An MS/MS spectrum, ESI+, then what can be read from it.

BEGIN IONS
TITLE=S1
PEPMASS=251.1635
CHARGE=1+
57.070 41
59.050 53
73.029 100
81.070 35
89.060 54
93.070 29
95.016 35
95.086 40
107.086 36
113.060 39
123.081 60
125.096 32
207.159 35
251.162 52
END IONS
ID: Tentative formulas, best first: C15H23O3+ (score 0.48, explains 90%). Low-mass fragments fit 107.086 C8H11+, 95.086 C7H11+, 93.070 C7H9+, 89.060 C4H9O2+, 81.070 C6H9+, 73.029 C3H5O2+, 59.050 C3H7O+, 57.070 C4H9+. Commonly read as 89.060 (polyethylene glycol unit), though other structures fit. Eluted at 216 s.

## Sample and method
Acquired on: Q Exactive
Preparation in this study: Thermo Vanquish UHPLC coupled to Q Exactive, data-dependent acquisition, positive ionisation mode.
Sample: method: Q Exactive, Vanquish, DDA, positive mode
Project: cyclic peptide 94NPD2 - positive mode
Repository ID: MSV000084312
